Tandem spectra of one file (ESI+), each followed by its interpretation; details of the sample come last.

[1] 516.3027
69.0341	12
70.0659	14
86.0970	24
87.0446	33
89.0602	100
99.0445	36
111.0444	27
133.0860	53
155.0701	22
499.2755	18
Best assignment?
Tentative composition C22H46NO12+. Retention time: 2.5 min.
Assigned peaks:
- 69.0341 = C4H5O+
- 87.0446 = C4H7O2+
- 89.0602 = C4H9O2+
- 99.0445 = C5H7O2+
- 111.0444 = C6H7O2+
- 133.0860 = C6H13O3+
- 155.0701 = C8H11O3+
- 499.2755 = C22H43O12+ (NH3 lost)

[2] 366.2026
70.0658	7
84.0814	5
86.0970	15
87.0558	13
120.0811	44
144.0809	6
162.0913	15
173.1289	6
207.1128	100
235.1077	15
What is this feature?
Ion C18H28N3O5+, likely [M+H]+ of C18H27N3O5; structure open. Retention time: 2.7 min.
Assigned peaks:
- 70.0658 = C4H8N+
- 84.0814 = C5H10N+
- 86.0970 = C5H12N+
- 87.0558 = C3H7N2O+
- 120.0811 = C8H10N+
- 144.0809 = C10H10N+
- 162.0913 = C10H12NO+
- 173.1289 = C8H17N2O2+ (C10H11NO3 lost)
- 207.1128 = C11H15N2O2+ (C7H13NO3 lost)
- 235.1077 = C12H15N2O3+ (C6H13NO2 lost)
Chance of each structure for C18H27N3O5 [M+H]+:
- Ser-Phe-Leu, CC(C)CC(NC(=O)C(Cc1ccccc1)NC(=O)C(N)CO)C(=O)O: 0.20
- Ser-Phe-Ile, CCC(C)C(NC(=O)C(Cc1ccccc1)NC(=O)C(N)CO)C(=O)O: 0.14
- something else: 0.66

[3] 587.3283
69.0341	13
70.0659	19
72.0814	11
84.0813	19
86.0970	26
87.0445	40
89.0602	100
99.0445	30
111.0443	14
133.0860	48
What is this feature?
Small ions: 133.0860 C6H13O3+, 111.0443 C6H7O2+, 99.0445 C5H7O2+, 89.0602 C4H9O2+, 87.0445 C4H7O2+, 86.0970 C5H12N+, 84.0813 C5H10N+, 72.0814 C4H10N+, 70.0659 C4H8N+, 69.0341 C4H5O+. Retention time: 2.7 min.

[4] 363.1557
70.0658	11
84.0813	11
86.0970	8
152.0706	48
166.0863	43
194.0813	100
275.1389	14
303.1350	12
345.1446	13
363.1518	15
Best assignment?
Ion C18H23N2O6+, likely [M+H]+ of C18H22N2O6; structure open. Retention time: 2.7 min.
Assigned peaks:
- 70.0658 = C4H8N+
- 84.0813 = C5H10N+
- 86.0970 = C5H12N+
- 152.0706 = C8H10NO2+
- 166.0863 = C9H12NO2+ (C9H11NO4 lost)
- 194.0813 = C10H12NO3+ (C8H11NO3 lost)
- 275.1389 = C15H19N2O3+ (C3H4O3 lost)
- 303.1350 = C16H19N2O4+ (C2H4O2 lost)
- 345.1446 = C18H21N2O5+ (H2O lost)
- 363.1518 = precursor

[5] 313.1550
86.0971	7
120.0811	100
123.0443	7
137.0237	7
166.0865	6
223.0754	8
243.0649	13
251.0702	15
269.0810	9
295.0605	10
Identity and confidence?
Tentatively Phe-Phe, NC(Cc1ccccc1)C(=O)NC(Cc1ccccc1)C(=O)O or a related isomer (C18H20N2O3, [M+H]+). Class: Carboxylic acids and derivatives. Retention time: 2.7 min.
Assigned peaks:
- 86.0971 = C5H12N+
- 120.0811 = C8H10N+ (C10H11NO3 lost)
- 123.0443 = C7H7O2+ (C11H14N2O lost)
- 137.0237 = C7H5O3+ (C11H16N2 lost)
- 166.0865 = C9H12NO2+ (C9H9NO lost)
- 223.0754 = C15H11O2+ (C3H10N2O lost)
Chance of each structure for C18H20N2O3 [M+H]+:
- Phe-Phe, NC(Cc1ccccc1)C(=O)NC(Cc1ccccc1)C(=O)O: 0.56
- something else: 0.44

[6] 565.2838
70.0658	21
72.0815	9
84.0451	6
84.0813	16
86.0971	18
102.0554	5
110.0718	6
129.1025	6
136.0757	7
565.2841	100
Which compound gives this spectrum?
Small ions: 136.0757 C8H10NO+, 129.1025 C6H13N2O+, 102.0554 C4H8NO2+, 86.0971 C5H12N+, 84.0813 C5H10N+, 84.0451 C4H6NO+, 72.0815 C4H10N+, 70.0658 C4H8N+. Retention time: 2.6 min.

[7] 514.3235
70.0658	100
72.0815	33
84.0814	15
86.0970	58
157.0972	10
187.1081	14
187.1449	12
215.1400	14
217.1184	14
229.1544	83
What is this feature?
Ion C24H44N5O7+, likely [M+H]+ of C24H43N5O7; structure open. Retention time: 2.6 min.
Assigned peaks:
- 70.0658 = C4H8N+
- 72.0815 = C4H10N+
- 84.0814 = C5H10N+
- 86.0970 = C5H12N+
- 157.0972 = C7H13N2O2+
- 187.1081 = C8H15N2O3+
- 187.1449 = C9H19N2O2+
- 215.1400 = C10H19N2O3+
- 217.1184 = C9H17N2O4+
- 229.1544 = C11H21N2O3+

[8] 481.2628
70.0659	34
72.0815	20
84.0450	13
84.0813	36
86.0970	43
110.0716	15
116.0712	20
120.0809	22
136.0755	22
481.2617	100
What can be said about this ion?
Small ions: 120.0809 C8H10N+, 116.0712 C5H10NO2+, 110.0716 C5H8N3+, 86.0970 C5H12N+, 84.0813 C5H10N+, 84.0450 C4H6NO+, 72.0815 C4H10N+, 70.0659 C4H8N+. Formula candidates: C27H37N4O2S+ 0.18. Retention time: 2.6 min.

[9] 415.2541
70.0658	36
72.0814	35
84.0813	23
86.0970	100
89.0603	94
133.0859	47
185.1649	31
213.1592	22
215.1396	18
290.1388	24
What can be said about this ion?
Tentative composition C19H35N4O6+. Retention time: 2.5 min.
Assigned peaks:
- 70.0658 = C4H8N+
- 72.0814 = C4H10N+
- 84.0813 = C5H10N+
- 86.0970 = C5H12N+
- 89.0603 = C4H9O2+
- 133.0859 = C6H13O3+
- 185.1649 = C10H21N2O+
- 213.1592 = C11H21N2O2+
- 215.1396 = C10H19N2O3+
- 290.1388 = C16H20NO4+ (C3H15N3O2 lost)

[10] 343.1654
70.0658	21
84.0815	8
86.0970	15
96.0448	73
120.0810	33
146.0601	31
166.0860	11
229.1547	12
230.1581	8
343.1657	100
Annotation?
Formula candidates: C19H23N2O4+ 0.53. The first would be C19H22N2O4 as [M+H]+. Under C19H23N2O4+: fragments: 166.0860 C9H12NO2+, 146.0601 C9H8NO+, 120.0810 C8H10N+, 96.0448 C5H6NO+, 86.0970 C5H12N+, 84.0815 C5H10N+, 70.0658 C4H8N+. Retention time: 2.5 min.

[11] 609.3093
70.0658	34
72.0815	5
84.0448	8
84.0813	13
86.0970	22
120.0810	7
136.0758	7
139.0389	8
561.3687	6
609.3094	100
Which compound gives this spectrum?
Small ions: 136.0758 C8H10NO+, 120.0810 C8H10N+, 86.0970 C5H12N+, 84.0813 C5H10N+, 84.0448 C4H6NO+, 72.0815 C4H10N+, 70.0658 C4H8N+. Retention time: 2.7 min.

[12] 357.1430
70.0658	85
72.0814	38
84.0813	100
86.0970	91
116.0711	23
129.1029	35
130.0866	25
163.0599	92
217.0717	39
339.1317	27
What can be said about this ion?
Small ions: 130.0866 C6H12NO2+, 129.1029 C6H13N2O+, 116.0711 C5H10NO2+, 86.0970 C5H12N+, 84.0813 C5H10N+, 72.0814 C4H10N+, 70.0658 C4H8N+. Formula candidates: C19H21N2O5+ 0.23. Retention time: 2.7 min.

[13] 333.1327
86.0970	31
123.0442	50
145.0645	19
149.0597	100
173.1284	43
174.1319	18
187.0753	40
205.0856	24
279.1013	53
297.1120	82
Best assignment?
Neutral losses: 2 H2O to 297.1120, 3 H2O to 279.1013, C6H10O4 to 187.0753. Small ions: 123.0442 C7H7O2+, 86.0970 C5H12N+. Retention time: 2.5 min.

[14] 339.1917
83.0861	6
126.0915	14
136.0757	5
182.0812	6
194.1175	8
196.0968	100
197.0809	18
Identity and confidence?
Formula candidates: C17H27N2O5+ 0.50. The first would be C17H26N2O5 as [M+H]+. Under C17H27N2O5+: main product ions: 197.0809 C10H13O4+, 196.0968 C10H14NO3+, 194.1175 C11H16NO2+, 182.0812 C9H12NO3+, 136.0757 C8H10NO+, 126.0915 C7H12NO+, 83.0861 C6H11+. Retention time: 2.6 min.

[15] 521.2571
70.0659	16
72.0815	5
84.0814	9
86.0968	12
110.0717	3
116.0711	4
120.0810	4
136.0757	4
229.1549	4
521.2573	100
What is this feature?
Small ions: 120.0810 C8H10N+, 116.0711 C5H10NO2+, 110.0717 C5H8N3+, 86.0968 C5H12N+, 84.0814 C5H10N+, 72.0815 C4H10N+, 70.0659 C4H8N+. Retention time: 2.6 min.

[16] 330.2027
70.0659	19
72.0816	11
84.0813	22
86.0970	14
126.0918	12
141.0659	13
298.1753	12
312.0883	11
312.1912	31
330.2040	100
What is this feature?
Formula candidates: C15H28N3O5+ 0.77. The first would be C15H27N3O5 as [M+H]+. Under C15H28N3O5+: fragment formulas: 312.1912 C15H26N3O4+, 141.0659 C6H9N2O2+, 126.0918 C7H12NO+, 86.0970 C5H12N+, 84.0813 C5H10N+, 72.0816 C4H10N+, 70.0659 C4H8N+. Retention time: 2.6 min.

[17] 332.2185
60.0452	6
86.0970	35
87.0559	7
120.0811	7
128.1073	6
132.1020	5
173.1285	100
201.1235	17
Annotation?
Tentatively Ser-Ile-Leu, CCC(C)C(NC(=O)C(N)CO)C(=O)NC(CC(C)C)C(=O)O or a related isomer (C15H29N3O5, [M+H]+). Class: Carboxylic acids and derivatives. Retention time: 2.5 min.
Assigned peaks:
- 60.0452 = C2H6NO+
- 86.0970 = C5H12N+
- 87.0559 = C3H7N2O+
- 120.0811 = C8H10N+
- 128.1073 = C7H14NO+
- 132.1020 = C6H14NO2+
- 173.1285 = C8H17N2O2+ (C7H13NO3 lost)
- 201.1235 = C9H17N2O3+ (C6H13NO2 lost)
Chance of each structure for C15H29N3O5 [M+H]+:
- Ser-Ile-Ile, CCC(C)C(NC(=O)C(NC(=O)C(N)CO)C(C)CC)C(=O)O: 0.16
- Ser-Ile-Leu, CCC(C)C(NC(=O)C(N)CO)C(=O)NC(CC(C)C)C(=O)O: 0.10
- Ser-Leu-Leu, CC(C)CC(NC(=O)C(CC(C)C)NC(=O)C(N)CO)C(=O)O: 0.04
- Ser-Leu-Ile, CCC(C)C(NC(=O)C(CC(C)C)NC(=O)C(N)CO)C(=O)O: 0.04
- something else: 0.66

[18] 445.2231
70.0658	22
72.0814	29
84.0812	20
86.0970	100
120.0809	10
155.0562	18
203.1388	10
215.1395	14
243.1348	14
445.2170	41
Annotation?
Formula candidates: C26H29N4O3+ 0.66. The first would be C26H28N4O3 as [M+H]+. Under C26H29N4O3+: assigned ions: 215.1395 C10H19N2O3+, 203.1388 C9H19N2O3+, 155.0562 C5H7N4O2+, 120.0809 C8H10N+, 86.0970 C5H12N+, 84.0812 C5H10N+, 72.0814 C4H10N+, 70.0658 C4H8N+. Retention time: 2.5 min.

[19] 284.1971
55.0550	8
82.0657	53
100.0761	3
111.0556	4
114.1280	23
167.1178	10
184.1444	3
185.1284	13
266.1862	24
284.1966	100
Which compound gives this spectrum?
Tentative composition C14H26N3O3+. Retention time: 2.7 min.
Assigned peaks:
- 55.0550 = C4H7+
- 82.0657 = C5H8N+
- 100.0761 = C5H10NO+ (C9H16N2O2 lost)
- 111.0556 = C5H7N2O+ (C9H19NO2 lost)
- 114.1280 = C7H16N+ (C7H10N2O3 lost)
- 167.1178 = C9H15N2O+ (C5H11NO2 lost)
- 184.1444 = C9H18N3O+ (C5H8O2 lost)
- 185.1284 = C9H17N2O2+ (C5H9NO lost)
- 266.1862 = C14H24N3O2+ (H2O lost)
- 284.1966 = precursor

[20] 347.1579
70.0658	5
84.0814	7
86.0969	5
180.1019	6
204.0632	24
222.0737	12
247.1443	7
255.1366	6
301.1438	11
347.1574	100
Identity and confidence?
Small ions: 86.0969 C5H12N+, 84.0814 C5H10N+, 70.0658 C4H8N+. Retention time: 2.7 min.

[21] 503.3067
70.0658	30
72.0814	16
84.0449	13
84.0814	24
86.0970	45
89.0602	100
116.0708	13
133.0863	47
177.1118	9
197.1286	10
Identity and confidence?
Small ions: 133.0863 C6H13O3+, 116.0708 C5H10NO2+, 89.0602 C4H9O2+, 86.0970 C5H12N+, 84.0814 C5H10N+, 84.0449 C4H6NO+, 72.0814 C4H10N+, 70.0658 C4H8N+. Formula candidates: C23H43N4O8+ 0.16. Retention time: 2.7 min.

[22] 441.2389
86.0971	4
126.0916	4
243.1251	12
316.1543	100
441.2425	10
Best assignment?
Formula candidates: C25H33N2O5+ 0.26. Retention time: 2.6 min.

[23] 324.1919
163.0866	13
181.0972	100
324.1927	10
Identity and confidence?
Formula candidates: C16H26N3O4+ 0.86. The first would be C16H25N3O4 as [M+H]+. Under C16H26N3O4+: fragments: 181.0972 C9H13N2O2+, 163.0866 C9H11N2O+. Retention time: 2.5 min.

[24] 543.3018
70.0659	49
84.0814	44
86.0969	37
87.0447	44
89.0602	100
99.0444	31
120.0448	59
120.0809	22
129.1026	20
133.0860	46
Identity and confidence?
Small ions: 133.0860 C6H13O3+, 129.1026 C6H13N2O+, 120.0809 C8H10N+, 99.0444 C5H7O2+, 89.0602 C4H9O2+, 87.0447 C4H7O2+, 86.0969 C5H12N+, 84.0814 C5H10N+, 70.0659 C4H8N+. Retention time: 2.7 min.

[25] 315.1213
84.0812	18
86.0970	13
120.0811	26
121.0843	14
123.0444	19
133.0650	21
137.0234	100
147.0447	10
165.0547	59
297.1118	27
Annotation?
Neutral losses: H2O to 297.1118. Small ions: 123.0444 C7H7O2+, 120.0811 C8H10N+, 86.0970 C5H12N+, 84.0812 C5H10N+. Formula candidates: C13H20ClN4O3+ 0.13. Retention time: 2.7 min.

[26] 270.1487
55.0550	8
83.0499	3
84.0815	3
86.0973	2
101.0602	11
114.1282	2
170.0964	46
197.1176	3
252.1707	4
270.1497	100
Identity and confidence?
Ion C17H20NO2+, likely [M]+ of C17H20NO2; structure open. Retention time: 2.6 min.
Assigned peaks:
- 55.0550 = C4H7+
- 83.0499 = C5H7O+ (C12H13NO lost)
- 84.0815 = C5H10N+ (C12H10O2 lost)
- 86.0973 = C5H12N+ (C12H8O2 lost)
- 101.0602 = C5H9O2+ (C12H11N lost)
- 170.0964 = C12H12N+ (C5H8O2 lost)
- 270.1497 = precursor
Chance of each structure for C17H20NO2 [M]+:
- O=C(O)CCCC[n+]1ccc(Cc2ccccc2)cc1 (in silico): 0.09
- O=C(O)CCCC[n+]1cccc(Cc2ccccc2)c1 (in silico): 0.08
- something else: 0.83

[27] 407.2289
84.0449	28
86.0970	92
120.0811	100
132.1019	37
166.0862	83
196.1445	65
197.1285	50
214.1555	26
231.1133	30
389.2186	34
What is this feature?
Tentatively Gln-Leu-Phe, CC(C)CC(NC(=O)C(N)CCC(N)=O)C(=O)NC(Cc1ccccc1)C(=O)O or a related isomer (C20H30N4O5, [M+H]+). Class: Polypeptides. Retention time: 2.7 min.
Assigned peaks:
- 84.0449 = C4H6NO+
- 86.0970 = C5H12N+
- 120.0811 = C8H10N+
- 132.1019 = C6H14NO2+
- 166.0862 = C9H12NO2+
- 196.1445 = C10H18N3O+
- 197.1285 = C10H17N2O2+
- 214.1555 = C10H20N3O2+ (C10H11NO3 lost)
- 231.1133 = C13H15N2O2+ (C7H16N2O3 lost)
- 389.2186 = C20H29N4O4+ (H2O lost)
Chance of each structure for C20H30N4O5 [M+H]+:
- Gln-Leu-Phe, CC(C)CC(NC(=O)C(N)CCC(N)=O)C(=O)NC(Cc1ccccc1)C(=O)O: 0.22
- Gln-Ile-Phe, CCC(C)C(NC(=O)C(N)CCC(N)=O)C(=O)NC(Cc1ccccc1)C(=O)O: 0.07
- something else: 0.71

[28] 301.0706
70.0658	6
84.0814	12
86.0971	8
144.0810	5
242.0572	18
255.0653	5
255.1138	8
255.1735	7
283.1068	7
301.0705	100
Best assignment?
Neutral losses: CH2O2 to 255.0653. Small ions: 86.0971 C5H12N+, 84.0814 C5H10N+, 70.0658 C4H8N+. Retention time: 2.7 min.

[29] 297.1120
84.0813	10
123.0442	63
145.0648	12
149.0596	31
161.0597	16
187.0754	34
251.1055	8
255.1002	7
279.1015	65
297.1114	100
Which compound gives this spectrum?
Neutral losses: H2O to 279.1015. Small ions: 123.0442 C7H7O2+, 84.0813 C5H10N+. Retention time: 2.5 min.

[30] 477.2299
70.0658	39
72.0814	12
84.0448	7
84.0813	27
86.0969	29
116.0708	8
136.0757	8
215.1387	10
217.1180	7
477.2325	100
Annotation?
Small ions: 116.0708 C5H10NO2+, 86.0969 C5H12N+, 84.0813 C5H10N+, 84.0448 C4H6NO+, 72.0814 C4H10N+, 70.0658 C4H8N+. Retention time: 2.5 min.

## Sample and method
Species: Homo sapiens
Acquired on: Q Exactive
Treatment: anti-inflammatory diet
Clinical group: rheumatoid arthritis
Extract: methanol-water (1:1)
Time: visit T2
Material: feces
Method: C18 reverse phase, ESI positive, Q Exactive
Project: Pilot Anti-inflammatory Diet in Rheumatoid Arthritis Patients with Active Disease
